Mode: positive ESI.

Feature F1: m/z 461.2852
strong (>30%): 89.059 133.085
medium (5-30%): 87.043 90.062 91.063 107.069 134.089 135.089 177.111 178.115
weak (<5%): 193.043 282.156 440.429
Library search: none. Formula: undetermined. By mass alone: 133.085 C6H13O3+, 89.059 C4H9O2+. Possible markers: 133.085 (polyethylene glycol unit), 89.059 (polyethylene glycol unit). Retention time: 220 s.

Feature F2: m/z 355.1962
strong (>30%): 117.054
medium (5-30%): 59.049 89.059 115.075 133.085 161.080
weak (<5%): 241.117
Likely formula C15H30O9 ([M+H]+, ion C15H31O9+). Retention time: 221 s.
Chance of each structure for C15H30O9 [M+H]+: COC(=O)COCCOCCOCCOCCOCCOCCO, p=0.21; O=C(O)CCOCCOCCOCCOCCOCCOCCO, p=0.13; not listed, p=0.66
Peak assignments: 59.049 C3H7O+; 89.059 C4H9O2+; 115.075 C6H11O2+; 117.054 C5H9O3+; 133.085 C6H13O3+; 161.080 C7H13O4+

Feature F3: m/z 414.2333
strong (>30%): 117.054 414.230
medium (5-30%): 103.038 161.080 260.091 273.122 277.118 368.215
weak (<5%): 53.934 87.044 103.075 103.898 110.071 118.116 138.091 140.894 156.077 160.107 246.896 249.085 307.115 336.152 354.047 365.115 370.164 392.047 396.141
Likely formula C17H32O10 ([M+NH4]+, ion C17H36NO10+). Likely class: Carboxylic acids and derivatives. A better scan would help confirm this. Retention time: 225 s.
Chance of each structure for C17H32O10 [M+NH4]+: COC(=O)CCOCCOCCOCCOCCOCCOCC(=O)OC, p=0.16; COC(=O)CCOCCOCCOCCOCCOCCOCCC(=O)O, p=0.07; CCOC(=O)COCCOCCOCCOCCOCCOCC(=O)OC (in silico), p=0.07; not listed, p=0.70
Peak assignments: 87.044 C4H7O2+; 103.038 C4H7O3+; 103.075 C5H11O2+; 117.054 C5H9O3+; 161.080 C7H13O4+; 414.230 C17H36NO10+ (precursor)

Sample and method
Source given for the study: environmental samples
Instrument: LTQ Orbitrap Elite
Study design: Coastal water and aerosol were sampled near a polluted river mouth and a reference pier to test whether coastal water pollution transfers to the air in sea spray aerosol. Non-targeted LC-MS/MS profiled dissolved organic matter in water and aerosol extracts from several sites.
Sample: setting: river water (Tijuana River); material: seawater or river water; site: Tijuana River; extract: PPL solid-phase extraction; method: LC-MS/MS positive mode, LTQ Orbitrap Elite; latitude and longitude as deposited: 32.55 N, 117.08 W
Data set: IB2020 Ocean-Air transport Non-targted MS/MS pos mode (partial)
